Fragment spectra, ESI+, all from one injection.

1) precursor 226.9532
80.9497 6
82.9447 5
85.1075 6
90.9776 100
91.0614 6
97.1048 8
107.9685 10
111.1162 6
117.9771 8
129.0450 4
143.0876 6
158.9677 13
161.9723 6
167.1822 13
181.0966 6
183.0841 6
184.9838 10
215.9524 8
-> Probably not a sample metabolite as such: salt cluster ion, C3H3O6Na4+. This scan alone may not settle the call. RT 9.7 min.

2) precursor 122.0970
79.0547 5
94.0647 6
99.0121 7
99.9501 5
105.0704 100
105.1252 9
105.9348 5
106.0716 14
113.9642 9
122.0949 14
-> Ion formula C8H12N+; adduct and structure open. Class: Benzene and substituted derivatives. This scan alone may not settle the call. RT 10.9 min.
Peaks: 105.0704 C8H9+ (loss of NH3); 94.0647 C6H8N+ (loss of C2H4); 79.0547 C6H7+ (loss of C2H5N)

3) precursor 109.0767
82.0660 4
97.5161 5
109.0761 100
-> Tentative composition C6H9N2+. This scan alone may not settle the call. RT 9.8 min.

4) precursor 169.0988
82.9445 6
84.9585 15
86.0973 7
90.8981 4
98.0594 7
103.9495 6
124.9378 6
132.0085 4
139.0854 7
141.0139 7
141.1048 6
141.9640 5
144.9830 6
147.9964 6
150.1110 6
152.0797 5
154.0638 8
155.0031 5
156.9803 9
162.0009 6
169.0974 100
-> Tentative composition C8H13N2O2+. This scan alone may not settle the call. RT 10.5 min.

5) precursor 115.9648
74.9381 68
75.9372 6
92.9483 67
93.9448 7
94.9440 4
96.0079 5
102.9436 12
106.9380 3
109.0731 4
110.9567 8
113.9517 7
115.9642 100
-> Reads as inorganic or metal-containing ion. RT 10.1 min.

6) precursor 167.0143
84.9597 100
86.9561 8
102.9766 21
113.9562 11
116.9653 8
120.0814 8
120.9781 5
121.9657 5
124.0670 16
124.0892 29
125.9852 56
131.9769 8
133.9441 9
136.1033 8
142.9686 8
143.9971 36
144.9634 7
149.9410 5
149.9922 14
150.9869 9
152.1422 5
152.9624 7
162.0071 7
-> Probably not a sample metabolite as such: calcium adduct ion, CaC5H7N2O2+. This scan alone may not settle the call. RT 10.4 min.

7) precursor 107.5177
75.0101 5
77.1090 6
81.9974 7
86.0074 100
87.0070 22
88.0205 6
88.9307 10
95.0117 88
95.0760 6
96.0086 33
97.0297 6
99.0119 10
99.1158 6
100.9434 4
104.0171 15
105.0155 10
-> No confident formula. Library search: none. RT 10.2 min.

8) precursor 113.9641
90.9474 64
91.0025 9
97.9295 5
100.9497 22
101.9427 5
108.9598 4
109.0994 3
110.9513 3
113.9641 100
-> Probably not a sample metabolite as such: iron adduct ion, FeC2H4NO+. This scan alone may not settle the call. RT 10.6 min.

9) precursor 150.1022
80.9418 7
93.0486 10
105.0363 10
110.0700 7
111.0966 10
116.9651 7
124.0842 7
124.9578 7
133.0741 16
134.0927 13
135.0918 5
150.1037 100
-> Tentative composition C8H12N3+. This scan alone may not settle the call. RT 9.4 min.

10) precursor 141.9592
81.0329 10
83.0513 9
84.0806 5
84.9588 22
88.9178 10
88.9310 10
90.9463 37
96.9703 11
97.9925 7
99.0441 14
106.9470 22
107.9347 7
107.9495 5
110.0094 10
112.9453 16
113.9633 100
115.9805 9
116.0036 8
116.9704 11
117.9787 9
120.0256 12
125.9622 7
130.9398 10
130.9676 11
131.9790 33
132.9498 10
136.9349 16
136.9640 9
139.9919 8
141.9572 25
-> Reads as inorganic or metal-containing ion. This scan alone may not settle the call. RT 10.7 min.

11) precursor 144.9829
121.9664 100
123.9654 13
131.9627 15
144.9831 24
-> Reads as inorganic or metal-containing ion. RT 10.0 min.

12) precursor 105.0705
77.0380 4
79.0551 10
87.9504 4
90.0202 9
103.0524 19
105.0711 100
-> Tentative composition C8H9+. This scan alone may not settle the call. RT 10.5 min.

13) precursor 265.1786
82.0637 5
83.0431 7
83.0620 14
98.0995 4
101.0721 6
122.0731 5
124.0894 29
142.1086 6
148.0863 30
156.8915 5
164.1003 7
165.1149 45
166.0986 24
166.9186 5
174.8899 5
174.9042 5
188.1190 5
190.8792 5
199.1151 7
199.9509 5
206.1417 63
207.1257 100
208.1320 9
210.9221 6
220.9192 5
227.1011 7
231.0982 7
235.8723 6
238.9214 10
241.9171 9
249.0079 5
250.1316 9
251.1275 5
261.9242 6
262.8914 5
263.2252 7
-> Small ions: 142.1086 C5H12N5+, 101.0721 C4H9N2O+. No confident formula. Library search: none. RT 10.1 min.

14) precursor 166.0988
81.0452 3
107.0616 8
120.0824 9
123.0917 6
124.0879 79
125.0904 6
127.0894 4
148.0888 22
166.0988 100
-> Likely formula C8H11N3O ([M+H]+, ion C8H12N3O+). This scan alone may not settle the call. RT 9.8 min.
Possible structures for C8H11N3O [M+H]+ (probability): N-(2,5-dimethylpyrimidin-4-yl)acetamide, CC(=O)Nc1nc(C)ncc1C (in silico) (7%); CC(=O)Nc1cnc(C)nc1C (in silico) (3%); CC(=O)Nc1nc(C)cnc1C (in silico) (3%); other (87%)
Peaks: 166.0988 C8H12N3O+ precursor; 124.0879 C6H10N3+ (loss of C2H2O); 123.0917 C7H11N2+ (loss of HNCO); 107.0616 C6H7N2+ (loss of C2H5NO); 81.0452 C4H5N2+ (loss of C4H7NO)

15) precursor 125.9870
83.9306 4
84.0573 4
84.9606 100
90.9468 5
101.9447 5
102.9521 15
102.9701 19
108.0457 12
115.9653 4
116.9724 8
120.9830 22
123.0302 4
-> Reads as inorganic or metal-containing ion. RT 10.3 min.

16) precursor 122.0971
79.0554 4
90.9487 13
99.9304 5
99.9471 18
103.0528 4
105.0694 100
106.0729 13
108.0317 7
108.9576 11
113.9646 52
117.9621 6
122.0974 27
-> Ion formula C8H12N+; adduct and structure open. RT 10.3 min.

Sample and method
Species: Escherichia coli
MS platform: maXis 4G
Preparation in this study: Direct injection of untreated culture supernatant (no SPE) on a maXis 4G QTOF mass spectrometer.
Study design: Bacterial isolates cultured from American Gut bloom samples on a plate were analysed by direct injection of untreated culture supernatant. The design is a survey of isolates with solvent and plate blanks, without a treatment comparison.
Sample: extract: untreated, no SPE; method: direct injection, maXis 4G; material: culture supernatant; setting: American Gut bloom isolates
Data set: AMG Bloom Attack untreated supernatant
Accession: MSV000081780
